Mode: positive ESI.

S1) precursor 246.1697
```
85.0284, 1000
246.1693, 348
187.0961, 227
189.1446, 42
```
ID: Ion formula probably C12H24NO4+. (p = 0.90). Retention time: 88 s.
Peaks:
m/z 85.0284 C4H5O2+
m/z 187.0961 C9H15O4+
m/z 246.1693 precursor

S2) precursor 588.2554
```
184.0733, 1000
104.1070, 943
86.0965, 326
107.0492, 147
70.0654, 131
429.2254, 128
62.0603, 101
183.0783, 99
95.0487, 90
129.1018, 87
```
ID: By mass alone: 129.1018 C6H13N2O+, 107.0492 C7H7O+, 104.1070 C5H14NO+, 95.0487 C6H7O+, 86.0965 C5H12N+, 70.0654 C4H8N+, 62.0603 C2H8NO+. Commonly read as 104.1070 (choline), though other structures fit. Formula: undetermined. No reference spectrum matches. Retention time: 209 s.

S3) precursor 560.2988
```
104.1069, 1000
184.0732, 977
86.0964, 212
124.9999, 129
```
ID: By mass alone: 104.1069 C5H14NO+, 86.0964 C5H12N+. Commonly read as 104.1069 (choline), though other structures fit. Formula candidates: C27H47NO9P+ 0.14. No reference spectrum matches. Retention time: 273 s.

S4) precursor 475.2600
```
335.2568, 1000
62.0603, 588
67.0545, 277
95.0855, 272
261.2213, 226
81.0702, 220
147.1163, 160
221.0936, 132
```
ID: By mass alone: 147.1163 C11H15+, 95.0855 C7H11+, 81.0702 C6H9+, 67.0545 C5H7+, 62.0603 C2H8NO+. Formula: undetermined. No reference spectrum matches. Retention time: 300 s.

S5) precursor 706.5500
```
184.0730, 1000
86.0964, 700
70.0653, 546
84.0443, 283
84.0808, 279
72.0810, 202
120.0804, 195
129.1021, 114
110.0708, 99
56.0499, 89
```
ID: By mass alone: 129.1021 C6H13N2O+, 120.0804 C8H10N+, 110.0708 C5H8N3+, 86.0964 C5H12N+, 84.0808 C5H10N+, 84.0443 C4H6NO+, 72.0810 C4H10N+, 70.0653 C4H8N+, 56.0499 C3H6N+. Commonly read as 120.0804 (phenylalanine immonium), 84.0808 (lysine or pipecolate immonium), 84.0443 (glutamate or glutamine fragment), though other structures fit. Formula: undetermined. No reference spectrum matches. Retention time: 316 s.

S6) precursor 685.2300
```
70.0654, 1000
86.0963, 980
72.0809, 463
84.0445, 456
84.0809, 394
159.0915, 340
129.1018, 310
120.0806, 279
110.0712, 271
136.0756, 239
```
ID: By mass alone: 159.0915 C10H11N2+, 136.0756 C8H10NO+, 129.1018 C6H13N2O+, 120.0806 C8H10N+, 110.0712 C5H8N3+, 86.0963 C5H12N+, 84.0809 C5H10N+, 84.0445 C4H6NO+, 72.0809 C4H10N+, 70.0654 C4H8N+. Commonly read as 159.0915 (tryptophan immonium), 136.0756 (tyrosine immonium), 120.0806 (phenylalanine immonium), though other structures fit. Formula candidates: C27H37N6O15+ 0.24. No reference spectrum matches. Retention time: 320 s.

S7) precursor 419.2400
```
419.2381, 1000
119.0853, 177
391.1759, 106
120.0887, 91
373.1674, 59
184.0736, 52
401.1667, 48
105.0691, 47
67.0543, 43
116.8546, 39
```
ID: By mass alone: 119.0853 C9H11+, 67.0543 C5H7+. Formula: undetermined. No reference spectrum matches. Retention time: 335 s.

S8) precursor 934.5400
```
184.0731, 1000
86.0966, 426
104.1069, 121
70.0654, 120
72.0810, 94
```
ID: By mass alone: 104.1069 C5H14NO+, 86.0966 C5H12N+, 72.0810 C4H10N+, 70.0654 C4H8N+. Formula: undetermined. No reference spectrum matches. Retention time: 357 s.

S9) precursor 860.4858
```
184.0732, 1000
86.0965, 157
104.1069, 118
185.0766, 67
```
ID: By mass alone: 104.1069 C5H14NO+, 86.0965 C5H12N+. Formula: undetermined. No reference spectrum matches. Retention time: 373 s.

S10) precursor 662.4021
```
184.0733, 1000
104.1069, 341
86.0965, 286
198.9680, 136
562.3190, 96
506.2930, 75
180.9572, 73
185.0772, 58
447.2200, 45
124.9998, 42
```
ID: Likely the lipid PS 27:2 (C33H60NO10P, [M+H]+). (p = 0.82). Retention time: 419 s.
Peaks:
m/z 86.0965 C5H12N+
m/z 104.1069 C5H14NO+
m/z 124.9998 C2H6O4P+
m/z 184.0733 C5H15NO4P+

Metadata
Organism: Mus musculus
MS platform: Q Exactive
Preparation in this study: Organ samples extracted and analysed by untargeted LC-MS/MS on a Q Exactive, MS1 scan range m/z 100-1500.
Sample: material: heart; sex: female
Title: ABX 3D Mouse Plates 22-28
